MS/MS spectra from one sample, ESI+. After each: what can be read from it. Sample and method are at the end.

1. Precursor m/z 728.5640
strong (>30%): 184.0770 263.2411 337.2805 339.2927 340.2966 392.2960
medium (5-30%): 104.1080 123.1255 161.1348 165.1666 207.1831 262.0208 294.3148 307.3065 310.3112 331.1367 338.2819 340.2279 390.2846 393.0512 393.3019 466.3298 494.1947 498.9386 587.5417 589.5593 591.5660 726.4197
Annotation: Best ion formula, uncertain: C41H79NO7P+. A better scan would help confirm this. Retention time: 454 s.

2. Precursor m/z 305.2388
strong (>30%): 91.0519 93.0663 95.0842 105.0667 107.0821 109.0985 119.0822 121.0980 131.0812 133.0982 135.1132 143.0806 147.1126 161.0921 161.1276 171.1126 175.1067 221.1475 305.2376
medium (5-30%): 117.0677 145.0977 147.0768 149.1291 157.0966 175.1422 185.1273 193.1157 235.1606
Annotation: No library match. No formula scored well. Retention time: 518 s.

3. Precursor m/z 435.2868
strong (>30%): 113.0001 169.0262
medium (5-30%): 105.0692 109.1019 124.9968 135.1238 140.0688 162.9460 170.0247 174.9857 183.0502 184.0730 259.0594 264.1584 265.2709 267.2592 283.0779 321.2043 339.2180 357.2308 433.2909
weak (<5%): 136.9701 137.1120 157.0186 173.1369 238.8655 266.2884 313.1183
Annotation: Best ion formula, uncertain: C22H44O6P+. Confidence 0.59. Retention time: 451 s.
Candidates, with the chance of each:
  CCCCCCCCCCCCCCCCCC(=O)OCC(O)COP(=O)(O)OC as [M+H-H2O]+, p=16%
  (4-octadecanoyloxy-3-oxobutyl)phosphonic acid, CCCCCCCCCCCCCCCCCC(=O)OCC(=O)CCP(=O)(O)O as [M+H]+, p=7%
  not listed, p=77%
Peak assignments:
  169.0262 = C4H10O5P+
  113.0001 = CH6O4P+
  109.1019 = C8H13+
  105.0692 = C8H9+

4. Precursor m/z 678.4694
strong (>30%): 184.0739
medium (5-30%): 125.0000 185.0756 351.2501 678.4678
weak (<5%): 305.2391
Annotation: C35H69NO9P+; most likely C35H68NO9P as [M+H]+. No structure assigned. Confidence 0.78. Retention time: 505 s.
Peak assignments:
  678.4678 = C35H69NO9P+ (precursor)
  351.2501 = C21H35O4+
  125.0000 = C2H6O4P+

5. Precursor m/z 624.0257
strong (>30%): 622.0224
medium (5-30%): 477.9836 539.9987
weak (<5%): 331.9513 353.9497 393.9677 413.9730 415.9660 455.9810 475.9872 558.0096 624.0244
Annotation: Likely inorganic or metal-containing ion. A better scan would help confirm this. Confidence 0.74. Retention time: 511 s.

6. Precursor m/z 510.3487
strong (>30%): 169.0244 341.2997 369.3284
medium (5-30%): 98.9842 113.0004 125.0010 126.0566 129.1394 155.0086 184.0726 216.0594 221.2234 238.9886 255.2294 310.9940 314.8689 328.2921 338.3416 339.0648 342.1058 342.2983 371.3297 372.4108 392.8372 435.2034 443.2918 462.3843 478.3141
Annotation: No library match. No formula scored well. Neutral losses: C2H8NO4P to 369.3284. Fragments with one fitting formula: 129.1394 C7H17N2+. Retention time: 461 s.

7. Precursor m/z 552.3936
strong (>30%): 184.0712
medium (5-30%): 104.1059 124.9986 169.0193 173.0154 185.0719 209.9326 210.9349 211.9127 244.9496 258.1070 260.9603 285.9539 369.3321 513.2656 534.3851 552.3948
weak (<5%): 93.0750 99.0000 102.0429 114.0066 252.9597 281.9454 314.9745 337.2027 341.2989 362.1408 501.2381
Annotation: A weak lead: LPC 20:1, C28H56NO7P, [M+H]+. What was isolated is the M+2 isotope of that ion. Confidence 0.60. Retention time: 465 s.

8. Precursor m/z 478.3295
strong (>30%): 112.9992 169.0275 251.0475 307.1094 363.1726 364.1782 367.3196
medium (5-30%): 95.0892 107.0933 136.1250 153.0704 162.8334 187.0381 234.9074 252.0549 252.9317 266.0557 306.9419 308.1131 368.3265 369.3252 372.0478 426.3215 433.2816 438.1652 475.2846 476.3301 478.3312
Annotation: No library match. Candidate ion formulas, none certain: C24H49NO6P+, score 0.15. Retention time: 485 s.

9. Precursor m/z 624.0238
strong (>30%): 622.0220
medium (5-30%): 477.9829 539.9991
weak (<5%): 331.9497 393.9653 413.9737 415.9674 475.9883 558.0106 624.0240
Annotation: Likely inorganic or metal-containing ion. A better scan would help confirm this. Confidence 0.77. Retention time: 482 s.

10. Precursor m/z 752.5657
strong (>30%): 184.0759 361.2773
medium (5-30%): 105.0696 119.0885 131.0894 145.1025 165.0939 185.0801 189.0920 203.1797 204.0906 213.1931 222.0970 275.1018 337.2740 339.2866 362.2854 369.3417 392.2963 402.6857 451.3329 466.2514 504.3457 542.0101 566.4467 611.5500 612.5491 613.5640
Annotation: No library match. No formula scored well. Neutral losses: C2H8NO4P to 611.5500. Fragments with one fitting formula: 105.0696 C8H9+. Retention time: 456 s.

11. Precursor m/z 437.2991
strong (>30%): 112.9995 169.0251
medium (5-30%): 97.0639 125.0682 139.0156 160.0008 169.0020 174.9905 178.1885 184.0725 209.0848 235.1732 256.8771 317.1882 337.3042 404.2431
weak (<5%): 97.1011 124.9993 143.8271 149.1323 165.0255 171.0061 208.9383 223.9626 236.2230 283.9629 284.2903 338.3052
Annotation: Best ion formula, uncertain: C27H42NaO3+. This ion alone may not settle the call. Confidence 0.51. Retention time: 512 s.
Peak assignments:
  169.0251 = C9H6NaO2+
  149.1323 = C11H17+
  97.1011 = C7H13+
  97.0639 = C6H9O+

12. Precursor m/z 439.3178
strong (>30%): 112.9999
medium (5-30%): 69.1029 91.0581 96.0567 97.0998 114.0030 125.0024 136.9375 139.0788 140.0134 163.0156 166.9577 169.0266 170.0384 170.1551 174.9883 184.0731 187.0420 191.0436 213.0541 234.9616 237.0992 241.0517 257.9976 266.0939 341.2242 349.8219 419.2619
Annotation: Best ion formula, uncertain: C22H48O6P+. Confidence 0.56. Retention time: 494 s.
Candidates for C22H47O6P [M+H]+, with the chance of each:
  mLPA(O-18:0), CCCCCCCCCCCCCCCCCCOCC(O)COP(=O)(O)OC, p=23%
  CCCCCCCCCCCCCCCCOCC(COCC)OP(=O)(O)OC, p=18%
  not listed, p=59%
Peak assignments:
  341.2242 = C19H34O3P+ loss of C3H14O3
  163.0156 = C5H8O4P+
  112.9999 = CH6O4P+
  97.0998 = C7H13+

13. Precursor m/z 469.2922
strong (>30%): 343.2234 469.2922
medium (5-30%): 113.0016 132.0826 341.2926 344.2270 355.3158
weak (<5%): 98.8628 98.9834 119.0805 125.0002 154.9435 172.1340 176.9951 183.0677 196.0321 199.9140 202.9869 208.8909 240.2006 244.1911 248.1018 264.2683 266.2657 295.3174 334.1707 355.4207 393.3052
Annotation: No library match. No formula scored well. Fragments with one fitting formula: 172.1340 C9H18NO2+, 119.0805 C4H11N2O2+. Retention time: 494 s.

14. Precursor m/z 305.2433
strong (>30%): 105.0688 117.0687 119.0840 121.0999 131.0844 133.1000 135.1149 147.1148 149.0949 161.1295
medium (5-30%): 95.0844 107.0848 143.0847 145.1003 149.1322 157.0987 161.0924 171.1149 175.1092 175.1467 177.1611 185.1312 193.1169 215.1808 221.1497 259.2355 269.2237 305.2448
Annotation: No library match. No formula scored well. Neutral losses: 2 H2O to 269.2237. Retention time: 516 s.

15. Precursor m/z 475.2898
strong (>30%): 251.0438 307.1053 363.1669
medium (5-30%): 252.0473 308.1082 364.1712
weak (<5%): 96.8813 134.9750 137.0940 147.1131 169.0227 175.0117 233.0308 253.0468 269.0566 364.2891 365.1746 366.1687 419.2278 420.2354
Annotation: Best ion formula, uncertain: C28H40N2NaO3+. A better scan would help confirm this. Confidence 0.64. Retention time: 490 s.
Peak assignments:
  363.1669 = C20H24N2NaO3+
  307.1053 = C16H16N2NaO3+

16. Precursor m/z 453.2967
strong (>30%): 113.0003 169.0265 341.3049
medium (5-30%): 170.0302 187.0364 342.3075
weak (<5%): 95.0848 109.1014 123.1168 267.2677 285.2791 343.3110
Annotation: [M+H]+ of C22H45O7P; a weak lead is CCCCCCCCCCCCCCCCCC(=O)OCC(O)COP(=O)(O)OC or something close to it. Likely class: Glycerophospholipids. Confidence 0.53. Retention time: 464 s.
Candidates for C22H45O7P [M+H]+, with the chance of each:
  CCCCCCCCCCCCCCCCCC(=O)OCC(O)COP(=O)(O)OC, p=39%
  CCCCCCCCCCCCCCCCCC(=O)OC(CO)COP(=O)(O)OC (in silico), p=3%
  not listed, p=58%
Peak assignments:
  341.3049 = C21H41O3+
  285.2791 = C18H37O2+
  187.0364 = C4H12O6P+
  113.0003 = CH6O4P+
  109.1014 = C8H13+

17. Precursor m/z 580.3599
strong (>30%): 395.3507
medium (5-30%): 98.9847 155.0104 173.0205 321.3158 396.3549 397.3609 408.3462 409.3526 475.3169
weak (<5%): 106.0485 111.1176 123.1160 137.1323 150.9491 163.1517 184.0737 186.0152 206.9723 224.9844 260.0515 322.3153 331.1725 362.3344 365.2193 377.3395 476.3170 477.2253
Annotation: A weak lead: LPS 22:1, C28H54NO9P, [M+H]+. Confidence 0.50. Retention time: 463 s.
Peak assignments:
  475.3169 = C25H48O6P+
  408.3462 = C25H46NO3+
  395.3507 = C25H47O3+
  321.3158 = C22H41O+
  173.0205 = C3H10O6P+
  155.0104 = C3H8O5P+
  98.9847 = H4O4P+

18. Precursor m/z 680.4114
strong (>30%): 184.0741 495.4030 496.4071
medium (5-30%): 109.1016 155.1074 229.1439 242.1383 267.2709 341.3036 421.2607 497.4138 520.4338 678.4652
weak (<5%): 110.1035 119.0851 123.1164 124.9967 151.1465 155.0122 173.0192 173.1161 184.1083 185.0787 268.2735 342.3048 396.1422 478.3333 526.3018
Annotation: A weak lead: PS 27:1;O, C33H62NO11P, [M+H]+. Confidence 0.65. Retention time: 489 s.
Peak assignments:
  520.4338 = C32H58NO4+
  497.4138 = C30H58O3P+
  495.4030 = C30H55O5+
  396.1422 = C15H27NO9P+
  341.3036 = C21H41O3+
  242.1383 = C12H20NO4+
  229.1439 = C12H21O4+
  155.1074 = C9H15O2+
  109.1016 = C8H13+

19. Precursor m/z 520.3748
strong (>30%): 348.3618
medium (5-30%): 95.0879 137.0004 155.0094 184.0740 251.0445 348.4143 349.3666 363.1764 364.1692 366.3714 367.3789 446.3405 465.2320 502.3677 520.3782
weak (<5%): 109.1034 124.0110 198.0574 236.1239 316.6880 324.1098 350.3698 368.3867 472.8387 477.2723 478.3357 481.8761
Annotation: Probably LPE O-22:2, C27H54NO6P, as [M+H]+. Confidence 0.82. Retention time: 489 s.
Peak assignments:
  520.3782 = C27H55NO6P+ (precursor)
  502.3677 = C27H53NO5P+ loss of H2O
  446.3405 = C24H49NO4P+ loss of C3H6O2
  366.3714 = C24H48NO+
  348.3618 = C24H46N+
  155.0094 = C3H8O5P+
  137.0004 = C3H6O4P+

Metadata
Organism or sample type: Homo sapiens
Acquired on: maXis
Material: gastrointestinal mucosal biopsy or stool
Method: organic extract, maXis
Title: Human dataset
Tags: Human, Gastrointestinal tract
Repository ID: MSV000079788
